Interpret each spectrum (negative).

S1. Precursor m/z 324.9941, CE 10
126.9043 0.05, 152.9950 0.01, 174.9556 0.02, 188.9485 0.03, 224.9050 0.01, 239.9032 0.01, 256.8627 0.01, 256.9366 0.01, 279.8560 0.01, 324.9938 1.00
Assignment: Likely inorganic or metal-containing ion.

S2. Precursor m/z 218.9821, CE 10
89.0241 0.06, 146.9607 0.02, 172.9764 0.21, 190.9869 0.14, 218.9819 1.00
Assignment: Likely inorganic or metal-containing ion.

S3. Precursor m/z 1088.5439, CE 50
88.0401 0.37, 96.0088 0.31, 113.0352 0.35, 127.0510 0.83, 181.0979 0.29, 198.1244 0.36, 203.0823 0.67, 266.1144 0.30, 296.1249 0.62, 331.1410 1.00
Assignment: Small ions: 127.0510 C5H7N2O2-, 113.0352 C4H5N2O2-, 96.0088 C4H2NO2-, 88.0401 C3H6NO2-.

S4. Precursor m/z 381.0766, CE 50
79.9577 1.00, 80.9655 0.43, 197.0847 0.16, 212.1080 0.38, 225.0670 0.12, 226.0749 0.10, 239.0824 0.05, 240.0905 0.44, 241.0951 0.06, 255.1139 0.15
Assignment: Ranked ion formulas (unconfirmed): C16H17N2O7S-, score 0.81. If right, neutral C16H18N2O7S, [M-H]-. If C16H17N2O7S-: fragment formulas: 255.1139 C15H15N2O2-, 239.0824 C14H11N2O2-, 225.0670 C13H9N2O2-, 212.1080 C14H14NO-, 80.9655 HO3S-.

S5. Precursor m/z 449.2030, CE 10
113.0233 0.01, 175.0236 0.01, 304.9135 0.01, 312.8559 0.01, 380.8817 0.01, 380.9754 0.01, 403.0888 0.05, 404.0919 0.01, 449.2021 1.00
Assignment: Best ion formula, uncertain: C20H33O11-. This scan alone may not settle the call.

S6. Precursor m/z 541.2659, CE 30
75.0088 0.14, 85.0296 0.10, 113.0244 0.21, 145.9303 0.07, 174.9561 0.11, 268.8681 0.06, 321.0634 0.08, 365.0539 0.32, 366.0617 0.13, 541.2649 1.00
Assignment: C27H41O11-; most likely C27H42O11 as [M-H]-. No structure assigned.

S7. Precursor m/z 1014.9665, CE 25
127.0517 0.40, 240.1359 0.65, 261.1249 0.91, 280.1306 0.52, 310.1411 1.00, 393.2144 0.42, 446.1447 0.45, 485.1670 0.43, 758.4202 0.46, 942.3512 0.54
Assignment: Small ions: 127.0517 C5H7N2O2-.

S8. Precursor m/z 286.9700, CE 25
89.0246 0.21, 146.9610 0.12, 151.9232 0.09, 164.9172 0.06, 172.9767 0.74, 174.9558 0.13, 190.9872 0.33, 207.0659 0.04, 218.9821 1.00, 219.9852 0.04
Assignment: Likely inorganic or metal-containing ion.

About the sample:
Species named by the depositors: Homo sapiens
Project: Recurrent unidentified spectra of human plasma (consensus spectra)
